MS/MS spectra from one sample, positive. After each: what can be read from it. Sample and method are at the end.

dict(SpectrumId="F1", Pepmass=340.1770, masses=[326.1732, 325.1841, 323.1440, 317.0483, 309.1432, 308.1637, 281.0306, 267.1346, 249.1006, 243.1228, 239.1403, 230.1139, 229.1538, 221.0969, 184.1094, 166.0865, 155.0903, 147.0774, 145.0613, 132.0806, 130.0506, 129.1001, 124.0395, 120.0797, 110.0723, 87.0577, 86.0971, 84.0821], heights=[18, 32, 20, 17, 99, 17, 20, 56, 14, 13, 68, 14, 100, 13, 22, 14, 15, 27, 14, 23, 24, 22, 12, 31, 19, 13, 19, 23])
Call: Ion formula probably C18H22N5O2+. A better scan would help confirm this. tR 129 s.

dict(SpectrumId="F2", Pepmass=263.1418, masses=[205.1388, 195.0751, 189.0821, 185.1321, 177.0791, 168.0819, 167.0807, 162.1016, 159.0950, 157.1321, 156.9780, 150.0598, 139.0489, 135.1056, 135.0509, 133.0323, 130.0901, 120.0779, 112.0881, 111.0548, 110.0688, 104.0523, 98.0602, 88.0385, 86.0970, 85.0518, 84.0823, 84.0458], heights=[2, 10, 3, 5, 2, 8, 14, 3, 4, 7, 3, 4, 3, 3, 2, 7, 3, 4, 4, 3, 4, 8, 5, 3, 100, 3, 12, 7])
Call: Tentatively Leu-met, CSCCC(NC(=O)C(N)CC(C)C)C(=O)O or a related isomer (C11H22N2O3S, [M+H]+). Likely class: Carboxylic acids and derivatives. (p = 0.58). tR 130 s.
Fragment ions: 86.0970 C5H12N+; 98.0602 C5H8NO+; 104.0523 C4H10NS+; 133.0323 C5H9O2S+; 159.0950 C7H15N2S+; 167.0807 C8H11N2O2+ (loss of C3H12OS)

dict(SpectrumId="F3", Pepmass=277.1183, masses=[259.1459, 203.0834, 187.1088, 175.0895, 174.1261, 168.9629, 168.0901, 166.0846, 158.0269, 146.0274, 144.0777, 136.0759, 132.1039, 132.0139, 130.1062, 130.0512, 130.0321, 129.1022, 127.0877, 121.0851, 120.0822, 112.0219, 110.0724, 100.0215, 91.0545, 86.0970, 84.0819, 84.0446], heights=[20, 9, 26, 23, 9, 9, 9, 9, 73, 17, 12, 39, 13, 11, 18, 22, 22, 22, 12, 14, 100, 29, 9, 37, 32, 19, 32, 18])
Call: Ion formula probably C14H17N2O4+. A better scan would help confirm this. tR 131 s.

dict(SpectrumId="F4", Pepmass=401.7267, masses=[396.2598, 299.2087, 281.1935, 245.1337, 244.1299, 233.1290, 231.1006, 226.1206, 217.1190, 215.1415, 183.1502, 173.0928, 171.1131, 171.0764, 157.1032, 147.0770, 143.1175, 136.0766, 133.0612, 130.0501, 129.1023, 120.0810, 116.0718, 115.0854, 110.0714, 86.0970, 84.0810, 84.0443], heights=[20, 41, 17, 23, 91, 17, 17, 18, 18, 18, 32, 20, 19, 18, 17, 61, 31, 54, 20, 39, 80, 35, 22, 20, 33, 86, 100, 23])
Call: By mass alone: 130.0501 C5H8NO3+, 120.0810 C8H10N+, 86.0970 C5H12N+, 84.0810 C5H10N+, 84.0443 C4H6NO+. Commonly read as 120.0810 (phenylalanine immonium), 86.0970 (leucine or isoleucine immonium), 84.0810 (lysine or pipecolate immonium), though other structures fit. tR 139 s.

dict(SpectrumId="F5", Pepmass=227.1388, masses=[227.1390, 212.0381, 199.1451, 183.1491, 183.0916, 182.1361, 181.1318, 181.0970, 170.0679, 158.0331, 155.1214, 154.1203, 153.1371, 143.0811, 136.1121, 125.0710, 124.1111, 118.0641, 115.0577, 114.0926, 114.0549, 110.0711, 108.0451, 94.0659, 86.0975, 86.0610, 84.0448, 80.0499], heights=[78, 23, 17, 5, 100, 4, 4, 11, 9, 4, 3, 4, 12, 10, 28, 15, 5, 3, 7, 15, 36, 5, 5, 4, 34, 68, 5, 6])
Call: Ion formula C11H19N2O3+; adduct and structure open. Likely class: Carboxylic acids and derivatives. (p = 1.00). tR 148 s.
Fragment ions: 80.0499 C5H6N+; 84.0448 C4H6NO+; 86.0610 C4H8NO+; 94.0659 C6H8N+; 108.0451 C6H6NO+; 114.0549 C5H8NO2+; 124.1111 C8H14N+; 125.0710 C6H9N2O+; 136.1121 C9H14N+ (loss of C2H5NO3); 143.0811 C6H11N2O2+ (loss of C5H8O); 181.0970 C9H13N2O2+ (loss of C2H6O); 183.1491 C10H19N2O+ (loss of CO2); 199.1451 C10H19N2O2+ (loss of CO); 227.1390 C11H19N2O3+ precursor

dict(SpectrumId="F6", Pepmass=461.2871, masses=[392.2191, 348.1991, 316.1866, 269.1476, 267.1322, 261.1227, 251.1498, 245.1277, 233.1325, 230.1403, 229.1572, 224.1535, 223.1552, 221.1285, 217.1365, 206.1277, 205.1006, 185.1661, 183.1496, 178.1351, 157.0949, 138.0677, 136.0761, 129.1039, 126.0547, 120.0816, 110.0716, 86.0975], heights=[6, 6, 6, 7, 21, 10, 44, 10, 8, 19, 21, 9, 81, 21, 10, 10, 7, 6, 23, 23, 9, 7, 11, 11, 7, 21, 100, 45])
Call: By mass alone: 136.0761 C8H10NO+, 120.0816 C8H10N+. Commonly read as 120.0816 (phenylalanine immonium), though other structures fit. tR 150 s.

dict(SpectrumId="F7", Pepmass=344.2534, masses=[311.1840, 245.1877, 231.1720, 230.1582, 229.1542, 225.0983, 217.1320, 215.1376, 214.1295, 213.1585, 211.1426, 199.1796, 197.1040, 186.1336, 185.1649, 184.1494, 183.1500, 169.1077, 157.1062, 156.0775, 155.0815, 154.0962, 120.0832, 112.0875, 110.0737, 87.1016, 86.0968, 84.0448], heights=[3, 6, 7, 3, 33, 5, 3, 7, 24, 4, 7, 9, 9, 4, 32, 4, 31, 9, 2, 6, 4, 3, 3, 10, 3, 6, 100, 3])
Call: Tentatively Leu-Val-Ile, CCC(C)C(NC(=O)C(NC(=O)C(N)CC(C)C)C(C)C)C(=O)O or a related isomer (C17H33N3O4, [M+H]+). (p = 0.51). tR 156 s.
Fragment ions: 86.0968 C5H12N+; 112.0875 C5H10N3+; 156.0775 C6H10N3O2+; 183.1500 C10H19N2O+; 185.1649 C10H21N2O+; 199.1796 C11H23N2O+; 213.1585 C11H21N2O2+; 229.1542 C11H21N2O3+

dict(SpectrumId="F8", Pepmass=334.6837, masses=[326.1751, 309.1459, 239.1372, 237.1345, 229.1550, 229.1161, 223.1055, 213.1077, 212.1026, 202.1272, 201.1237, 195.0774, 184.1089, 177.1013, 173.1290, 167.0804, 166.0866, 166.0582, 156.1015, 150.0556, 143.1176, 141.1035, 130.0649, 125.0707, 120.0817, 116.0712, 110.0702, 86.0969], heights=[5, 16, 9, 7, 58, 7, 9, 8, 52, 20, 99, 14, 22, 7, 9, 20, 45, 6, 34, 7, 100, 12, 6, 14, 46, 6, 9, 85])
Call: By mass alone: 130.0649 C9H8N+, 120.0817 C8H10N+, 116.0712 C5H10NO2+, 86.0969 C5H12N+. Commonly read as 120.0817 (phenylalanine immonium), 86.0969 (leucine or isoleucine immonium), though other structures fit. tR 157 s.

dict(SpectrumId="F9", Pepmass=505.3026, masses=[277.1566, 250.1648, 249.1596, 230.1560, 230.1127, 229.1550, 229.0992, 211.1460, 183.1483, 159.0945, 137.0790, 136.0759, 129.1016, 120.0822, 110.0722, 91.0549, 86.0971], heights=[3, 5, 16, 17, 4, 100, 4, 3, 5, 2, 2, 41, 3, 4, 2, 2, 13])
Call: Tentatively CCC(C)C(NC(=O)C1CCCN1C(=O)C(NC(=O)C(N)Cc1ccc(O)cc1)C(C)CC)C(=O)O or a related isomer (C26H40N4O6, [M+H]+). (p = 0.53). tR 162 s.
Fragment ions: 86.0971 C5H12N+; 136.0759 C8H10NO+; 183.1483 C10H19N2O+; 229.1550 C11H21N2O3+; 249.1596 C14H21N2O2+
Possible structures for C26H40N4O6 [M+H]+ (probability): CCC(C)C(NC(=O)C1CCCN1C(=O)C(NC(=O)C(N)Cc1ccc(O)cc1)C(C)CC)C(=O)O, p=0.38; CCC(C)C(NC(=O)C1CCCN1C(=O)C(CC(C)C)NC(=O)C(N)Cc1ccc(O)cc1)C(=O)O (in silico), p=0.03; CCC(C)C(NC(=O)C(N)Cc1ccc(O)cc1)C(=O)N1CCCC1C(=O)NC(CC(C)C)C(=O)O (in silico), p=0.03; something else, p=0.56

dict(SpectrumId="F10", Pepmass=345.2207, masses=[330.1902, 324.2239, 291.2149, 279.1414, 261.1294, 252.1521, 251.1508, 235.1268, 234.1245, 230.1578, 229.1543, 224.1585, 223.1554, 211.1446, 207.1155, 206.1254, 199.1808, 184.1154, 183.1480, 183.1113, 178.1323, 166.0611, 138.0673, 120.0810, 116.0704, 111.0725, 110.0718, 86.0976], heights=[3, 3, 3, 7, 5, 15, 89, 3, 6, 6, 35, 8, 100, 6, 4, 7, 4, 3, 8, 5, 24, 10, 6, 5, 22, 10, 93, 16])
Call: Probably not a sample metabolite as such: magnesium adduct ion, MgC13H34N2O5Na+. (p = 0.51). tR 164 s.

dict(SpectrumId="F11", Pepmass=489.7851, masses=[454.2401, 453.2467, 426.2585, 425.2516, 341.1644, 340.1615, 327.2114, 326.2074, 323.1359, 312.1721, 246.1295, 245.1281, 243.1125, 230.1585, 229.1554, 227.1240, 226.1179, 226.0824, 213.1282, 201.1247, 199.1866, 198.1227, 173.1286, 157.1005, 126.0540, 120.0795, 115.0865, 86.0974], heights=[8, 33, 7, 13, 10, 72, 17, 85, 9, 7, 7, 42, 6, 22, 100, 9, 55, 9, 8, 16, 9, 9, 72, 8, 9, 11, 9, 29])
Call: By mass alone: 157.1005 C12H13+, 115.0865 C5H11N2O+. tR 168 s.

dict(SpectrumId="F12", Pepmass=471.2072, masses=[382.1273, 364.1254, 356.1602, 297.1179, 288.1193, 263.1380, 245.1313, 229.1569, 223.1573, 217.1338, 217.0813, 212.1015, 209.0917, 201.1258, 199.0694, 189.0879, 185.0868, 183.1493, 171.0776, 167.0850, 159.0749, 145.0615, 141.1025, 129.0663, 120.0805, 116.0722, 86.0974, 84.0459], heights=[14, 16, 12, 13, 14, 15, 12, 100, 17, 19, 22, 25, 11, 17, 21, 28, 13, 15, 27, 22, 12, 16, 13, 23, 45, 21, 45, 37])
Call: By mass alone: 141.1025 C7H13N2O+, 120.0805 C8H10N+. Commonly read as 120.0805 (phenylalanine immonium), though other structures fit. tR 171 s.

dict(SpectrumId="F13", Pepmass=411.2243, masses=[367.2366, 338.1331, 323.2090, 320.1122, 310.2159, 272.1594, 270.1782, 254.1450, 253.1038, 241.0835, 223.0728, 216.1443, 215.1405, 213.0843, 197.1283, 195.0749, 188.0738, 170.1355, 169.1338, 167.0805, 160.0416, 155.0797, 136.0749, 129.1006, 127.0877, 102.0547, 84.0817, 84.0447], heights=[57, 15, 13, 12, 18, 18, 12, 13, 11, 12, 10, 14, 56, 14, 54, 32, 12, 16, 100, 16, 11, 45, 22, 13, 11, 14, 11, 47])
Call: Ion formula probably C19H31N4O6+. A better scan would help confirm this. (p = 0.78). tR 175 s.
Fragment ions: 84.0447 C4H6NO+; 84.0817 C5H10N+; 102.0547 C4H8NO2+; 136.0749 C8H10NO+; 167.0805 C8H11N2O2+; 169.1338 C9H17N2O+; 197.1283 C10H17N2O2+; 215.1405 C13H17N3+•; 223.0728 C13H9N3O+•; 272.1594 C12H22N3O4+; 338.1331 C15H20N3O6+ (loss of C4H11N)

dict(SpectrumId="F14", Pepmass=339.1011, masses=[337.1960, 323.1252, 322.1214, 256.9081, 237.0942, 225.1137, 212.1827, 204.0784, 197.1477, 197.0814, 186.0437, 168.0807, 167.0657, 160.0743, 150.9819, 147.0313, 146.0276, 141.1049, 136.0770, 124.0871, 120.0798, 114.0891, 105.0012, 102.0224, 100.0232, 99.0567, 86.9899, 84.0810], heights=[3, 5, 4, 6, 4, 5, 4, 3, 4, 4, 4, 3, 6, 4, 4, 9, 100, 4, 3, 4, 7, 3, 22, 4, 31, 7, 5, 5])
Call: Ion C15H19N2O5S+, likely [M+H]+ of C15H18N2O5S; structure open. A better scan would help confirm this. (p = 0.79). tR 176 s.
Fragment ions: 84.0810 C5H10N+; 86.9899 C3H3OS+; 105.0012 C3H5O2S+; 120.0798 C8H10N+; 146.0276 C5H8NO2S+; 167.0657 C4H11N2O5+; 237.0942 C13H17O2S+

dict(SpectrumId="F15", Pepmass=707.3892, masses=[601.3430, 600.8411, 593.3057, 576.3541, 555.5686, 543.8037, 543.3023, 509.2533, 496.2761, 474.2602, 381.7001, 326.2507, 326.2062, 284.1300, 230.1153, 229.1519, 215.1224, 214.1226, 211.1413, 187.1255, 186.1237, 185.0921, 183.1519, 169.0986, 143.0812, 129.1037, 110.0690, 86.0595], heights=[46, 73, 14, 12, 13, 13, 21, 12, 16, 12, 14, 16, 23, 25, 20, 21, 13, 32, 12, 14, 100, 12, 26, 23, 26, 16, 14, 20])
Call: By mass alone: 143.0812 C6H11N2O2+, 86.0595 C4H8NO+. tR 176 s.

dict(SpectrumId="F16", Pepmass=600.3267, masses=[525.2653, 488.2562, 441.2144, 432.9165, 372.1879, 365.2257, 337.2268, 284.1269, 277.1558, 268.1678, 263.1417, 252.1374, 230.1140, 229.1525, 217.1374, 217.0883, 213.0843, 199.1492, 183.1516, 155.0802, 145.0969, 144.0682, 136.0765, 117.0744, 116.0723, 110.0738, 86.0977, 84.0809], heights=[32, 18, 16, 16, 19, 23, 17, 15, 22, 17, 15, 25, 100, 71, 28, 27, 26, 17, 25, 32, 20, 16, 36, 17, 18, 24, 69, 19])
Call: By mass alone: 145.0969 C6H13N2O2+, 136.0765 C8H10NO+, 84.0809 C5H10N+. Commonly read as 136.0765 (tyrosine immonium), 84.0809 (lysine or pipecolate immonium), though other structures fit. tR 177 s.

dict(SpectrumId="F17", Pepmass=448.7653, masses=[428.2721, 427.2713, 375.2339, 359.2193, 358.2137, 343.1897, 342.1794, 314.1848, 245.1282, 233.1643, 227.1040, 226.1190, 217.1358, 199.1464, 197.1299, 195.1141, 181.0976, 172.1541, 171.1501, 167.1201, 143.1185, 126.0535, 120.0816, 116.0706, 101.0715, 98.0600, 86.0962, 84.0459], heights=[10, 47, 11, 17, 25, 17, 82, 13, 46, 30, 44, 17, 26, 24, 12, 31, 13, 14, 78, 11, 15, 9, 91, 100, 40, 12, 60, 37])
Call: By mass alone: 171.1501 C9H19N2O+, 143.1185 C7H15N2O+, 120.0816 C8H10N+, 116.0706 C5H10NO2+, 101.0715 C4H9N2O+, 86.0962 C5H12N+. Commonly read as 120.0816 (phenylalanine immonium), 86.0962 (leucine or isoleucine immonium), though other structures fit. tR 178 s.

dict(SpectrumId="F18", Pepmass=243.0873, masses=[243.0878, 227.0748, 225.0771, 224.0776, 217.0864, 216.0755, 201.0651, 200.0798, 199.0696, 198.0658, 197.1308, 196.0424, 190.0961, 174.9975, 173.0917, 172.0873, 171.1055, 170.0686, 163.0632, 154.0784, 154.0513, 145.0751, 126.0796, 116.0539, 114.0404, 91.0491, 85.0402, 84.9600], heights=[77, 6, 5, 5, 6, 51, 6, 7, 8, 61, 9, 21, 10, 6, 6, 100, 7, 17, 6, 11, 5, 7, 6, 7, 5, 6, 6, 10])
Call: [M+H]+ of C12H10N4O2; best candidate, uncertain: lumichrome, Cc1cc2nc3[nH]c(=O)[nH]c(=O)c3nc2cc1C. A better scan would help confirm this. (p = 0.52). tR 178 s.
Fragment ions: 85.0402 C3H5N2O+; 145.0751 C9H9N2+ (loss of C3H2N2O2); 172.0873 C10H10N3+ (loss of C2HNO2); 198.0658 C11H8N3O+ (loss of CH3NO); 201.0651 C11H9N2O2+ (loss of CH2N2); 216.0755 C11H10N3O2+ (loss of HCN); 225.0771 C12H9N4O+ (loss of H2O); 243.0878 C12H11N4O2+ precursor
Possible structures for C12H10N4O2 [M+H]+ (probability): lumichrome, Cc1cc2nc3[nH]c(=O)[nH]c(=O)c3nc2cc1C, p=0.52; something else, p=0.48

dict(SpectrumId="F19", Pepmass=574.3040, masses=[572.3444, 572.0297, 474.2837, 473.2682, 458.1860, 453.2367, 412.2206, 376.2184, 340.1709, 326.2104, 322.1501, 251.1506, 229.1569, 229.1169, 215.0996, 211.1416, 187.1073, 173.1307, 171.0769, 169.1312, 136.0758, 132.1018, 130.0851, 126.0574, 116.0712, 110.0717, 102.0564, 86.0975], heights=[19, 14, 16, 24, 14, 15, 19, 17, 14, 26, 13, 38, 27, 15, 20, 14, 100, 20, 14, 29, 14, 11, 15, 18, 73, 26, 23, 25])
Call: By mass alone: 136.0758 C8H10NO+, 116.0712 C5H10NO2+. tR 179 s.

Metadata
Organism or sample type: Parabacteroides johnsonii
MS platform: maXis
Preparation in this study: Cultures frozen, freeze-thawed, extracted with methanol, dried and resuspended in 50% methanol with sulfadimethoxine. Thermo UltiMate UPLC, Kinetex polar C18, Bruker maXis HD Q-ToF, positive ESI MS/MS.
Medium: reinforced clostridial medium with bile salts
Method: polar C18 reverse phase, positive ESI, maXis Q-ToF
Extract: methanol
Material: bacterial culture
Time: 72 h anaerobic incubation
Strain: Parabacteroides johnsonii CL02T12C29
Data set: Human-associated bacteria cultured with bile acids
